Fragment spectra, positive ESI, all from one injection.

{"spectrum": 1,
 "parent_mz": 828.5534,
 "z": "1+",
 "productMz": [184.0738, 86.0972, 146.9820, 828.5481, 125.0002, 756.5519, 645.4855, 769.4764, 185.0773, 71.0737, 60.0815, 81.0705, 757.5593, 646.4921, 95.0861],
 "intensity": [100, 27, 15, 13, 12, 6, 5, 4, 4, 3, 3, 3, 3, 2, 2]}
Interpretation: Ion formula probably C46H80NNaO8P+. Class: Glycerophospholipids. Estimated probability 0.85. Elutes at 11.3 min.
Assigned peaks: 828.5481 = precursor; 146.9820 = C2H5NaO4P+; 86.0972 = C5H12N+

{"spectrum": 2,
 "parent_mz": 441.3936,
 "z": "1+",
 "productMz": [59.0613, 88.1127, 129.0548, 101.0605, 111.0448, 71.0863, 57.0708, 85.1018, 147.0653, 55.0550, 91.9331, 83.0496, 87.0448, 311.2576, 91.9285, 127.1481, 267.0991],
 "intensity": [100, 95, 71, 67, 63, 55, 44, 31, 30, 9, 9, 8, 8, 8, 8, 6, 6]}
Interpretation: C27H53O4+; most likely C27H52O4 as [M+H]+. No structure assigned. Estimated probability 0.90. Elutes at 11.3 min.
Assigned peaks: 311.2576 = C19H35O3+; 147.0653 = C6H11O4+; 129.0548 = C6H9O3+; 127.1481 = C9H19+; 111.0448 = C6H7O2+; 101.0605 = C5H9O2+; 87.0448 = C4H7O2+; 85.1018 = C6H13+; 83.0496 = C5H7O+; 71.0863 = C5H11+; 57.0708 = C4H9+; 55.0550 = C4H7+
Chance of each structure for C27H52O4 [M+H]+: CCCCCCCCCCCCCOC(=O)CCCCC(=O)OCCCCCCCC (in silico), p=0.14; something else, p=0.86

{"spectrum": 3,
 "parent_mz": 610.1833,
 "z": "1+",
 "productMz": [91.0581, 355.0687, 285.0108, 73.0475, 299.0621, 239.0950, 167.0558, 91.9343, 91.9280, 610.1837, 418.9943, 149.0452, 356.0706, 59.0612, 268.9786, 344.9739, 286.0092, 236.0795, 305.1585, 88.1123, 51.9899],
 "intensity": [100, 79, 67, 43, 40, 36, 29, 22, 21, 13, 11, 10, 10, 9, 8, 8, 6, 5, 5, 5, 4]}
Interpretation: Reads as siloxane background ion. Estimated probability 0.95. Elutes at 11.3 min.

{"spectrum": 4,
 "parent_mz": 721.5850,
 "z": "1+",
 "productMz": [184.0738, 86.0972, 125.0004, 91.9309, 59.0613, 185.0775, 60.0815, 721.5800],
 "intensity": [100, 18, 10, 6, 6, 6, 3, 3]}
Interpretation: Tentatively the lipid SM 34:0;O3 (C39H81N2O7P, [M+H]+). A better scan would help confirm this. Estimated probability 0.69. Elutes at 11.3 min.
Assigned peaks: 86.0972 = C5H12N+; 59.0613 = C2H7N2+

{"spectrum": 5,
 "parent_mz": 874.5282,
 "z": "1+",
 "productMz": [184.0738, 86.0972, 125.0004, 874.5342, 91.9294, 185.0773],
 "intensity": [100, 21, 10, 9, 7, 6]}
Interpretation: Ion formula probably C48H77NO11P+. Estimated probability 0.68. Elutes at 11.3 min.
Assigned peaks: 874.5342 = precursor; 125.0004 = C2H6O4P+; 86.0972 = C5H12N+

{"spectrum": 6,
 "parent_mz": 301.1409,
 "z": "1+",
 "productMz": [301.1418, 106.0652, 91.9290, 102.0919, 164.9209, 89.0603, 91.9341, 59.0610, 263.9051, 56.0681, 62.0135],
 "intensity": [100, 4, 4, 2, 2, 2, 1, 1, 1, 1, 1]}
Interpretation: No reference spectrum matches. Formula: undetermined. By mass alone: 89.0603 C4H9O2+, 59.0610 C2H7N2+. Often a marker: 89.0603 (polyethylene glycol unit); isomers are possible. Elutes at 11.3 min.

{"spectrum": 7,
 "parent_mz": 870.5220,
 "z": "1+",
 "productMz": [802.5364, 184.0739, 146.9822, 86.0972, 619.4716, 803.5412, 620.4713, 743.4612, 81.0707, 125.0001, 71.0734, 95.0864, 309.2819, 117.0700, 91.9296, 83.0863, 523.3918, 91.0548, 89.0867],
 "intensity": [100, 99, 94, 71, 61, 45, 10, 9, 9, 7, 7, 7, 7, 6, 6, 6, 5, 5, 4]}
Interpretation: Ion formula probably C47H78NNaO10P+. Another ion of the same compound would help confirm this. Estimated probability 0.54. Elutes at 11.3 min.
Assigned peaks: 309.2819 = C20H37O2+; 146.9822 = C2H5NaO4P+; 117.0700 = C9H9+; 95.0864 = C7H11+; 91.0548 = C7H7+; 86.0972 = C5H12N+; 83.0863 = C6H11+; 81.0707 = C6H9+

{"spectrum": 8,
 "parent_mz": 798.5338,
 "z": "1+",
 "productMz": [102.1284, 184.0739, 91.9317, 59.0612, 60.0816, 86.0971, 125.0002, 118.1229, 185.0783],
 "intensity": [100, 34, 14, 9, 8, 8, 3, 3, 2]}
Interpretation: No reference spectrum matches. Formula: undetermined. By mass alone: 102.1284 C6H16N+, 86.0971 C5H12N+, 60.0816 C3H10N+, 59.0612 C2H7N2+. Elutes at 11.4 min.

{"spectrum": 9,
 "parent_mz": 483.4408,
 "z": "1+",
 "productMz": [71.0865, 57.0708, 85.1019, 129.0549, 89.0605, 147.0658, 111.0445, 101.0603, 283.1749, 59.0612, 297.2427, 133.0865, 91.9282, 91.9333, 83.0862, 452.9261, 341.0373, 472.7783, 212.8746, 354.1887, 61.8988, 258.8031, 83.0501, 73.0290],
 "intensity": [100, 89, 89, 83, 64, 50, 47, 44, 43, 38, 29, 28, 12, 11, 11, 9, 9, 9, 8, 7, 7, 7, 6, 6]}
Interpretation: C30H59O4+; most likely C30H58O4 as [M+H]+. No structure assigned. Estimated probability 0.75. Elutes at 11.4 min.
Assigned peaks: 297.2427 = C18H33O3+; 147.0658 = C6H11O4+; 129.0549 = C6H9O3+; 111.0445 = C6H7O2+; 101.0603 = C5H9O2+; 85.1019 = C6H13+; 83.0862 = C6H11+; 83.0501 = C5H7O+; 73.0290 = C3H5O2+; 71.0865 = C5H11+; 57.0708 = C4H9+
Chance of each structure for C30H58O4 [M+H]+: bis(10-methylundecyl) hexanedioate, CC(C)CCCCCCCCCOC(=O)CCCCC(=O)OCCCCCCCCCC(C)C, p=0.07; didodecyl hexanedioate, CCCCCCCCCCCCOC(=O)CCCCC(=O)OCCCCCCCCCCCC, p=0.04; something else, p=0.89

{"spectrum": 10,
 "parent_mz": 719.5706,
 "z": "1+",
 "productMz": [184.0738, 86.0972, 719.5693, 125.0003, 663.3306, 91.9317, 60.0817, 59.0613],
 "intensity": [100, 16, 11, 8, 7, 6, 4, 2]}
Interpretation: C39H80N2O7P+; most likely C39H79N2O7P as [M+H]+. No structure assigned. Estimated probability 0.85. Elutes at 11.4 min.
Assigned peaks: 719.5693 = precursor; 86.0972 = C5H12N+

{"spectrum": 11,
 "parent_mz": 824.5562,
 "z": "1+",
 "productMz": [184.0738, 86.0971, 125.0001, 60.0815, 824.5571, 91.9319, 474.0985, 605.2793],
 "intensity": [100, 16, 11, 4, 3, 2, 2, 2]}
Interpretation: Tentatively the lipid PC 36:2 (C44H84NO8P, [M+K]+). Another ion of the same compound would help confirm this. Estimated probability 0.57. Elutes at 11.4 min.
Assigned peaks: 824.5571 = precursor; 86.0971 = C5H12N+

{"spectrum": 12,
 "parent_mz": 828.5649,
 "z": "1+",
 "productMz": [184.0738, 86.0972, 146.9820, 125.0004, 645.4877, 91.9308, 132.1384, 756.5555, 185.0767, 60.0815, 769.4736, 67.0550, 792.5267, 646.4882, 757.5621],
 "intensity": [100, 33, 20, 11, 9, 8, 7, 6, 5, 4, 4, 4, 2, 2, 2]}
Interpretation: Ion formula probably C43H84NNaO10P+. Another ion of the same compound would help confirm this. Estimated probability 0.60. Elutes at 11.4 min.
Assigned peaks: 146.9820 = C2H5NaO4P+; 132.1384 = C7H18NO+; 86.0972 = C5H12N+; 60.0815 = C3H10N+

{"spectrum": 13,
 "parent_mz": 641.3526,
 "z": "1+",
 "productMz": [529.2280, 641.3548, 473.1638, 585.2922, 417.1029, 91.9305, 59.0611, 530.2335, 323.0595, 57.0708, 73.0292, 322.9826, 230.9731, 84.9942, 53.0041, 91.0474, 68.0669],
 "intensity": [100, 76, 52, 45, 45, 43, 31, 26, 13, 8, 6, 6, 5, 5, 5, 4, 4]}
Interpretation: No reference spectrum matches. Formula: undetermined. Mass differences fit C4H8 to 585.2922. By mass alone: 73.0292 C3H5O2+, 59.0611 C2H7N2+, 57.0708 C4H9+. Elutes at 11.4 min.

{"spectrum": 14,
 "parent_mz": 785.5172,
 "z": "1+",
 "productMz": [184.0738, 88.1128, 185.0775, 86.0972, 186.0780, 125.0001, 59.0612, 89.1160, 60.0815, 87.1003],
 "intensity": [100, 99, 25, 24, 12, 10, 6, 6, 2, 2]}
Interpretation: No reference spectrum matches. Formula: undetermined. By mass alone: 88.1128 C5H14N+, 86.0972 C5H12N+, 59.0612 C2H7N2+. Elutes at 11.4 min.

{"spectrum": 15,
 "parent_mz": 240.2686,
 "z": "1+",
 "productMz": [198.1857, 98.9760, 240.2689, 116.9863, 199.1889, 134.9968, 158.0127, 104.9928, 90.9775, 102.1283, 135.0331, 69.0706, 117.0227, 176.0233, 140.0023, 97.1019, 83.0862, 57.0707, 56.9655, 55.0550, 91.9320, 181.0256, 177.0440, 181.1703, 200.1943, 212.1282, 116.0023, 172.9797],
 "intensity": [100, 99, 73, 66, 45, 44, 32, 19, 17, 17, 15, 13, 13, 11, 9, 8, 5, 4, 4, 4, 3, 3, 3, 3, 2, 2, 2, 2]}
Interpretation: Ion formula probably C16H34N+. The call may need more than this one scan. Some main peaks are unassigned, so the spectrum may be mixed. Elutes at 11.5 min.

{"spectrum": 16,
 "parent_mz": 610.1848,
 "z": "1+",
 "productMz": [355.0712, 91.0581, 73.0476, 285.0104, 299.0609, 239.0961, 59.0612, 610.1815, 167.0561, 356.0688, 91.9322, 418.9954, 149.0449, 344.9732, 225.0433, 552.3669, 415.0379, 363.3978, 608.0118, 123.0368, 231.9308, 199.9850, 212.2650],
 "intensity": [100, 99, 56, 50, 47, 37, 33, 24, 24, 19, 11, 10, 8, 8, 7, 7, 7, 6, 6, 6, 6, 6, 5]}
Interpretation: Reads as siloxane background ion. Estimated probability 0.95. Elutes at 11.6 min.

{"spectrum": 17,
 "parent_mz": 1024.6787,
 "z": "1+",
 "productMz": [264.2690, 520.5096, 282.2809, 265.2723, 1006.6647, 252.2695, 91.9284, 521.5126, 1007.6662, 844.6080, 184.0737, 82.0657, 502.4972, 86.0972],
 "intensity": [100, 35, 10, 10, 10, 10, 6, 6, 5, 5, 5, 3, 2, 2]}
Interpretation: C52H98NO18+; most likely C52H97NO18 as [M+H]+. No structure assigned. Estimated probability 0.99. Elutes at 11.7 min.
Assigned peaks: 1007.6662 = C52H95O18+; 1006.6647 = C52H96NO17+; 844.6080 = C42H86NO15+; 282.2809 = C18H36NO+; 264.2690 = C18H34N+; 252.2695 = C17H34N+
Chance of each structure for C52H97NO18 [M+H]+: CCCCCCCCCCCCCC=CC(O)C(COC1OC(CO)C(OC2OC(CO)C(OC3OC(CO)C(O)C(O)C3O)C(O)C2O)C(O)C1O)NC(=O)CCCCCCCCCCCCCCC, p=0.30; iGb3Cer d18:1/16:0, CCCCCCCCCCCCCC=CC(O)C(COC1OC(CO)C(OC2OC(CO)C(O)C(OC3OC(CO)C(O)C(O)C3O)C2O)C(O)C1O)NC(=O)CCCCCCCCCCCCCCC, p=0.16; CCCCCCCCCCCCCC=CC(O)C(COC1OC(COC2OC(COC3OC(CO)C(O)C(O)C3O)C(O)C(O)C2O)C(O)C(O)C1O)NC(=O)CCCCCCCCCCCCCCC, p=0.07; something else, p=0.47

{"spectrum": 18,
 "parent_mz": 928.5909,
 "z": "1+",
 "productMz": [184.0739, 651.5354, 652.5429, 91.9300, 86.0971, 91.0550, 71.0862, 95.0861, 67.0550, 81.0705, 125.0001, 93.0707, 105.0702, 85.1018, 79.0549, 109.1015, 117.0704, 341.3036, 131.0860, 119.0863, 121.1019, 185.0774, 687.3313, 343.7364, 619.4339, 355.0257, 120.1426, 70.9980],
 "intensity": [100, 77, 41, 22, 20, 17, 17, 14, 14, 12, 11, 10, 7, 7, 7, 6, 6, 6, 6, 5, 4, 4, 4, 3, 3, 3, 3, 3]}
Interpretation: Ion formula probably C49H87NO13P+. A better scan would help confirm this. Estimated probability 0.79. Elutes at 11.7 min.
Assigned peaks: 131.0860 = C10H11+; 125.0001 = C2H6O4P+; 119.0863 = C9H11+; 117.0704 = C9H9+; 109.1015 = C8H13+; 105.0702 = C8H9+; 95.0861 = C7H11+; 93.0707 = C7H9+; 91.0550 = C7H7+; 85.1018 = C6H13+; 81.0705 = C6H9+; 79.0549 = C6H7+; 71.0862 = C5H11+; 67.0550 = C5H7+

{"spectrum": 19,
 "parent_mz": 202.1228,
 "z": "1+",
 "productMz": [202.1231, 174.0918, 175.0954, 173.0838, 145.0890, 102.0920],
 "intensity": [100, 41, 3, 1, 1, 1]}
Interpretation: [M+H]+ of C13H15NO; best candidate, uncertain: 6-ethoxy-2,4-dimethylquinoline, CCOc1ccc2nc(C)cc(C)c2c1. Estimated probability 0.67. Elutes at 11.7 min.
Assigned peaks: 202.1231 = precursor; 174.0918 = C11H12NO+
Chance of each structure for C13H15NO [M+H]+: 6-ethoxy-2,4-dimethylquinoline, CCOc1ccc2nc(C)cc(C)c2c1, p=0.67; something else, p=0.33

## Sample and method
Species: Homo sapiens
Instrument: Q-Exactive
Preparation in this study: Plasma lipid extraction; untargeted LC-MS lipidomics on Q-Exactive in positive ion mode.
Material: plasma
Clinical group: normal control
Method: positive mode LC-MS, Q-Exactive
Dataset: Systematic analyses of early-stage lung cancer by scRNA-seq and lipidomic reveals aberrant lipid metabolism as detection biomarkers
